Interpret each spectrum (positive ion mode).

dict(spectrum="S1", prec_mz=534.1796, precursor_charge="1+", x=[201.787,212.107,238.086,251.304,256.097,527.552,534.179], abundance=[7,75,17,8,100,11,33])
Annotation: Tentative formulas, best first: C20H33NNaO14+ 0.15; C26H32NO9S+ 0.12. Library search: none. Retention time: 136 s.

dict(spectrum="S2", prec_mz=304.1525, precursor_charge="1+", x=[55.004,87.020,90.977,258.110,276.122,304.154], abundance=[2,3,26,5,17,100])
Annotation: Losses from the precursor: C2H4 to 276.122, C2H6O to 258.110. No formula scored well. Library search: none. Retention time: 136 s.

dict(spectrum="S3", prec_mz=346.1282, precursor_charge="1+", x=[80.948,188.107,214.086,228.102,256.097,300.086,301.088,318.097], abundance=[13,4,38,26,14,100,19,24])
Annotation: Losses from the precursor: C2H4 to 318.097, C2H6O to 300.086, C5H8O4 to 214.086. Tentative formulas, best first: C18H20NO6+ 0.75. The first would be C18H19NO6 as [M+H]+. Under C18H20NO6+: assigned ions: 318.097 C16H16NO6+, 300.086 C16H14NO5+, 256.097 C15H14NO3+, 228.102 C14H14NO2+, 214.086 C13H12NO2+, 188.107 C12H14NO+. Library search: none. Retention time: 161 s.

dict(spectrum="S4", prec_mz=318.1331, precursor_charge="1+", x=[163.099,200.107,228.103,244.097,272.092,273.095,290.102,291.105,318.133], abundance=[11,8,10,6,74,13,100,20,46], ion=["","C13H14NO+","C14H14NO2+","C14H14NO3+","C15H14NO4+","","C15H16NO5+","","precursor"])
Annotation: C17H20NO5+; most likely C17H19NO5 as [M+H]+. No structure assigned. (p = 0.88). Retention time: 184 s.

dict(spectrum="S5", prec_mz=216.1017, precursor_charge="1+", x=[80.948,84.960,90.977,157.026,172.112,188.107,189.110,216.102], abundance=[5,3,1,2,1,27,5,100], ion=["","","","","C12H14N+","C12H14NO+","","precursor"])
Annotation: Best ion formula, uncertain: C13H14NO2+. (p = 0.53). Retention time: 197 s.

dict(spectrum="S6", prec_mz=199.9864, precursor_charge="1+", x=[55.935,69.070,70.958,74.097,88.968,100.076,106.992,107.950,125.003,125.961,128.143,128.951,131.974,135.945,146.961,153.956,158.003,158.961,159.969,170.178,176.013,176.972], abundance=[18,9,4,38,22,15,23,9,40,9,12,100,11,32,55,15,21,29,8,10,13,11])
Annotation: Reads as inorganic or metal-containing ion. (p = 0.80). Retention time: 214 s.

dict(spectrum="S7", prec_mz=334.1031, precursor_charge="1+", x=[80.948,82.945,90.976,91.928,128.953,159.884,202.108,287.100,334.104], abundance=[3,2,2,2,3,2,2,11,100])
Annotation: Composition C18H17NNaO4+; not identified further. Another ion of the same compound would help confirm this. Retention time: 218 s.

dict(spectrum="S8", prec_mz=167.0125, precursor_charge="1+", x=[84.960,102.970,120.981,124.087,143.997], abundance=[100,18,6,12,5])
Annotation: Likely calcium adduct ion: CaC5H7N2O2+. (p = 0.89). Retention time: 225 s.

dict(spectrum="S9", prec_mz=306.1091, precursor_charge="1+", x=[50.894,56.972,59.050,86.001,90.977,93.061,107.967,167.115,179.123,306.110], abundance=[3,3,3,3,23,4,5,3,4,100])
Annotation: Tentative formulas, best first: C15H17FN3OS+ 0.88. The first would be C15H16FN3OS as [M+H]+. Under C15H17FN3OS+: fragments: 179.123 C12H16F+, 59.050 C3H7O+. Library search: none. Retention time: 265 s.

dict(spectrum="S10", prec_mz=275.1425, precursor_charge="1+", x=[80.948,87.977,91.054,104.008,105.034,105.070,107.069,117.070,129.070,129.134,131.086,133.065,141.070,143.086,145.065,155.086,171.080,179.086,217.102,242.109,257.132,275.143], abundance=[22,12,100,13,41,8,8,38,42,7,9,8,39,35,9,8,7,22,9,8,33,61], ion=["","","C7H7+","","C7H5O+","C8H9+","","C9H9+","C10H9+","","C10H11+","C9H9O+","C11H9+","C11H11+","C10H9O+","C12H11+","C12H11O+","C14H11+","C17H13+","","C20H17+","precursor"])
Annotation: C20H19O+; most likely C20H18O as [M+H]+. No structure assigned. (p = 0.72). Retention time: 326 s.

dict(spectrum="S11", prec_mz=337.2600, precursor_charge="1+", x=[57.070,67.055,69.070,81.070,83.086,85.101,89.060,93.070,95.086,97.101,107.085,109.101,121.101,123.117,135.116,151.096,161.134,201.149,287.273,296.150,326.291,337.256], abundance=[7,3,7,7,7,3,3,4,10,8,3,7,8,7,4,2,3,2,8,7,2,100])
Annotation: Small ions: 123.117 C9H15+, 121.101 C9H13+, 109.101 C8H13+, 107.085 C8H11+, 97.101 C7H13+, 95.086 C7H11+, 93.070 C7H9+, 89.060 C4H9O2+, 85.101 C6H13+, 83.086 C6H11+, 81.070 C6H9+, 69.070 C5H9+, 67.055 C5H7+, 57.070 C4H9+. Possible markers: 89.060 (polyethylene glycol unit). No formula scored well. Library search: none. Retention time: 341 s.

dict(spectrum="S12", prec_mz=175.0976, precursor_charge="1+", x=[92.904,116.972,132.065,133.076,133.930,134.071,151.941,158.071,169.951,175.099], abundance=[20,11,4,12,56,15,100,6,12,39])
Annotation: Best ion formula, uncertain: C9H11N4+. This spectrum alone may not be enough to confirm it. Much of the strong signal is not assigned to this ion. Retention time: 360 s.

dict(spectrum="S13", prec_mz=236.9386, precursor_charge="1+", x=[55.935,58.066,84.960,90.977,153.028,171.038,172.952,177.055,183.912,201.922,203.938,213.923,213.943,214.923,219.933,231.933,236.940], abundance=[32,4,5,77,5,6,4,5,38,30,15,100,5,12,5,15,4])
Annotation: Reads as inorganic or metal-containing ion. (p = 0.80). Retention time: 540 s.

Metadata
Mass spectrometer: Q Exactive
Preparation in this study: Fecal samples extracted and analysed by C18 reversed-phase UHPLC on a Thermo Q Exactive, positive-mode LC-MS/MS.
Sample: material: standard mix; run type: standard
Title: ONR MouseStudy
